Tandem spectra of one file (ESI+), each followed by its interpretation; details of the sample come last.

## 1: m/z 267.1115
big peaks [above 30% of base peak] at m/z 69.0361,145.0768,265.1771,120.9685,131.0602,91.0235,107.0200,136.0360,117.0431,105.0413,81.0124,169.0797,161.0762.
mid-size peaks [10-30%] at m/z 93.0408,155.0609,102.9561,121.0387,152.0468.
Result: Fragments with one fitting formula: 131.0602 C8H7N2+. RT 2.9 min.

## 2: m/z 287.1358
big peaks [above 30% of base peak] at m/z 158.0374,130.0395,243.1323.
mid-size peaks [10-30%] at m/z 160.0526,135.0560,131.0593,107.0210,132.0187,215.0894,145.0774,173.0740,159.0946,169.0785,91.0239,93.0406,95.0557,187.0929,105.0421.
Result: No annotation. RT 2.9 min.

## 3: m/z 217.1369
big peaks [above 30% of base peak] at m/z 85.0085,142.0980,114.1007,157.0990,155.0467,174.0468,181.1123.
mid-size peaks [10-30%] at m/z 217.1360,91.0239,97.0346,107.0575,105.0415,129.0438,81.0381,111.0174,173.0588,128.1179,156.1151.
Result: Not annotated. RT 3.0 min.

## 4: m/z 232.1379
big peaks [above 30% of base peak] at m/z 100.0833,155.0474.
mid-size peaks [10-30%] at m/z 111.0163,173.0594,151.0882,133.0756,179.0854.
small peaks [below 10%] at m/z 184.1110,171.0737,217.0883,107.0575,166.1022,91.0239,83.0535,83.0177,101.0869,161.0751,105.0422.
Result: Unknown. RT 3.0 min.

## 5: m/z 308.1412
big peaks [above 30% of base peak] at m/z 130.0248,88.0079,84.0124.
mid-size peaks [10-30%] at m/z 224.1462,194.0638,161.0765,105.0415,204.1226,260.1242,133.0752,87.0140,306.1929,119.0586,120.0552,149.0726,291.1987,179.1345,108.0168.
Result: Fragments with one fitting formula: 133.0752 C8H9N2+, 120.0552 C6H6N3+. RT 3.0 min.

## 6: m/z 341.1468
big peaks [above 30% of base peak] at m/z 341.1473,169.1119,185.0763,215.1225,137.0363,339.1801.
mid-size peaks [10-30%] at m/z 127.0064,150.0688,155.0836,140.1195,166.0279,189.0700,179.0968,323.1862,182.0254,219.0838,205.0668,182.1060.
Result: Unassigned. RT 3.0 min.

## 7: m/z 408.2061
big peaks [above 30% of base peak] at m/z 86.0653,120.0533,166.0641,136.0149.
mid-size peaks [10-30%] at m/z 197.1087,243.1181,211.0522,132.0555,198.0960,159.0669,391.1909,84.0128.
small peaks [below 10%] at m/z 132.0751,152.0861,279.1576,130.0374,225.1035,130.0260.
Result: Fragments with one fitting formula: 132.0555 C7H6N3+. RT 3.0 min.

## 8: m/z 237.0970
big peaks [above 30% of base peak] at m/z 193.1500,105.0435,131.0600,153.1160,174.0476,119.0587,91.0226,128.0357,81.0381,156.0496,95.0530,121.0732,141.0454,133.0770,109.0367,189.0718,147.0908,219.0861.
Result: Precursor loses H2O to 219.0861. Fragments with one fitting formula: 147.0908 C9H11N2+, 131.0600 C8H7N2+. RT 3.0 min.

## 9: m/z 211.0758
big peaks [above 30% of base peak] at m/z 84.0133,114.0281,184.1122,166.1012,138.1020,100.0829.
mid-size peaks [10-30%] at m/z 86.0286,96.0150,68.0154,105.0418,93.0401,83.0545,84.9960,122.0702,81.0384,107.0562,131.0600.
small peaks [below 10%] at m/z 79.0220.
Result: Fragments with one fitting formula: 138.1020 C7H12N3+, 131.0600 C8H7N2+. RT 3.1 min.

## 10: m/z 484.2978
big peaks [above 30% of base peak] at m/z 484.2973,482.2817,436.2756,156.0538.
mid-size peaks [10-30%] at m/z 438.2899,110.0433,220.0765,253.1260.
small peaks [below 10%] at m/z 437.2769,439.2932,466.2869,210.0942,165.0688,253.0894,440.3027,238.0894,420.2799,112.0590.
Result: Precursor loses H2O to 466.2869, CH2O2 to 438.2899. RT 3.3 min.

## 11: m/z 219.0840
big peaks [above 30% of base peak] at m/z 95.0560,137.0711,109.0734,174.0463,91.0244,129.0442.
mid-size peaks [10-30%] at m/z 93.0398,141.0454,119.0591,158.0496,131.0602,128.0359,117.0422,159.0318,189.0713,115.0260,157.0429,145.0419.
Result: Fragments with one fitting formula: 137.0711 C7H9N2O+. RT 3.3 min.

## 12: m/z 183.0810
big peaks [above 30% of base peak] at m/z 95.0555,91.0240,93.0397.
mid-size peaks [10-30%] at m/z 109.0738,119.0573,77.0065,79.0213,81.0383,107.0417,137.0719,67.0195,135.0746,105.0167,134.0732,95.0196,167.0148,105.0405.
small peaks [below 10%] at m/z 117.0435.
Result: No annotation. RT 3.3 min.

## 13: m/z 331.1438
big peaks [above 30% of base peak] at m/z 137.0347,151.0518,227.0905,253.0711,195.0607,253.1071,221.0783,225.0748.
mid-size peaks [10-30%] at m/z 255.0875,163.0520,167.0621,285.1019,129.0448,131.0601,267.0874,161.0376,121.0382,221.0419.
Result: Precursor loses C2H6O to 285.1019. Fragments with one fitting formula: 131.0601 C8H7N2+, 129.0448 C8H5N2+. RT 3.3 min.

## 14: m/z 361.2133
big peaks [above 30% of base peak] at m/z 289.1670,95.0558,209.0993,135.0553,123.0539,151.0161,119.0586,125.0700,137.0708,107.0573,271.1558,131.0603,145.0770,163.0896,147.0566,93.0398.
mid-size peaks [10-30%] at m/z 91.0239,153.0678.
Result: Fragments with one fitting formula: 131.0603 C8H7N2+. RT 3.3 min.

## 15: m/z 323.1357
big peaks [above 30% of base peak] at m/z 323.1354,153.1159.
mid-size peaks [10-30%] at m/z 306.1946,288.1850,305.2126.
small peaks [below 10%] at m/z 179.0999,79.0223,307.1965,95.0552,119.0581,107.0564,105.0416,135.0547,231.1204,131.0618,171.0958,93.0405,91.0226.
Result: Not annotated. RT 3.4 min.

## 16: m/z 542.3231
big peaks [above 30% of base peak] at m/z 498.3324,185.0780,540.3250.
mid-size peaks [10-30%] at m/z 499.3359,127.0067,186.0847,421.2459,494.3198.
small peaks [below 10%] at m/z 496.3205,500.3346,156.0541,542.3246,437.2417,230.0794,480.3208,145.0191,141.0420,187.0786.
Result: Precursor loses CO2 to 498.3324, CH4S to 494.3198. RT 3.4 min.

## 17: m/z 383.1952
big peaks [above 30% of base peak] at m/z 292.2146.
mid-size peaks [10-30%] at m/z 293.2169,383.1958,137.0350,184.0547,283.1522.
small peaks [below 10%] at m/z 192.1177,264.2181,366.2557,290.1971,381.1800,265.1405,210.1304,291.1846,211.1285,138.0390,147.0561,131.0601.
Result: Tentative composition C22H27N2O4+. This scan alone may not settle the call. Some main peaks are unassigned, so the spectrum may be mixed. RT 3.4 min.

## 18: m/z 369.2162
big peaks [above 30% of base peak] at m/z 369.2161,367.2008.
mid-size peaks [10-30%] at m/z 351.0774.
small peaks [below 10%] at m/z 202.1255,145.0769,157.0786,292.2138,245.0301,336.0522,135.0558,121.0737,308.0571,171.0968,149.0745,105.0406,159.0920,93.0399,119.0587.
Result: Fragments with one fitting formula: 159.0920 C10H11N2+. RT 3.4 min.

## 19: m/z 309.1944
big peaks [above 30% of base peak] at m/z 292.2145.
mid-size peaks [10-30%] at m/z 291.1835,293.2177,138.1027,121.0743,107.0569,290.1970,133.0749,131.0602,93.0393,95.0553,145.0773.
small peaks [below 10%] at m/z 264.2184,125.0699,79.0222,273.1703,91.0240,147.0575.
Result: Precursor loses H2O to 291.1835. Fragments with one fitting formula: 131.0602 C8H7N2+. RT 3.4 min.

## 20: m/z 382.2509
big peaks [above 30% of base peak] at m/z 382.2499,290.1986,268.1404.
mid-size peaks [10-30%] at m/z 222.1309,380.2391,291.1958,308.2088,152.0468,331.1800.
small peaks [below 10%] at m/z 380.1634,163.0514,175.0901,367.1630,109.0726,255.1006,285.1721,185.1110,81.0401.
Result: Not annotated. RT 3.5 min.

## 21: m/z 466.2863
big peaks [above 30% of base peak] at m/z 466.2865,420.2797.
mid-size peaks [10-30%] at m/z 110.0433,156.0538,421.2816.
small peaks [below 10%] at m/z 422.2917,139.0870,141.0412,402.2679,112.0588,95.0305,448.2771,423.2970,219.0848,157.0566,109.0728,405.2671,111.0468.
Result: Precursor loses CH2O2 to 420.2797. Fragments with one fitting formula: 139.0870 C7H11N2O+. RT 3.5 min.

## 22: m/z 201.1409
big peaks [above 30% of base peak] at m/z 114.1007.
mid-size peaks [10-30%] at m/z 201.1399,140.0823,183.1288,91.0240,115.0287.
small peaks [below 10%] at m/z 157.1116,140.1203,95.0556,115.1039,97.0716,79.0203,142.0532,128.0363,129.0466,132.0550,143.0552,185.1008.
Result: Precursor loses H2O to 183.1288. RT 3.5 min.

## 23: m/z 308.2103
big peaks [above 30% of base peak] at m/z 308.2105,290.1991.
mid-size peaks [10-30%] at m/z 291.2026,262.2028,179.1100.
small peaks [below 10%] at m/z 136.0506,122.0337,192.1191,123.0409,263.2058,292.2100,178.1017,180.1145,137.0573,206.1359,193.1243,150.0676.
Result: Formula candidates: C13H31N3O3P+ (36% of fragment height). Precursor loses H2O to 290.1991. RT 3.5 min.

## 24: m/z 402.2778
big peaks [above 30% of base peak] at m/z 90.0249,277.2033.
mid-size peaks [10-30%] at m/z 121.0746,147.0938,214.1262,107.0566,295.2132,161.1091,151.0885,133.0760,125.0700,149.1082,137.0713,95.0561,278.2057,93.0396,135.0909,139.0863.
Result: Fragments with one fitting formula: 137.0713 C7H9N2O+, 135.0909 C8H11N2+, 133.0760 C8H9N2+. RT 3.6 min.

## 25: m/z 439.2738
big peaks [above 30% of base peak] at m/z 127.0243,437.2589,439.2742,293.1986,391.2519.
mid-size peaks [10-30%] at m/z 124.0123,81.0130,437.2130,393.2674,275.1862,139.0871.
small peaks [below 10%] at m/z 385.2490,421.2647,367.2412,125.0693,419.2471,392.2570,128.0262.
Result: Precursor loses CH2O2 to 393.2674. Fragments with one fitting formula: 139.0871 C7H11N2O+. RT 3.6 min.

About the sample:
Source: Amanita constricta
MS platform: impact HD
Sample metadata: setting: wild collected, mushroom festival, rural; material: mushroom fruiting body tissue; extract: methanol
Project: Mount Pisgah Mushrooms 2019 Samples
Repository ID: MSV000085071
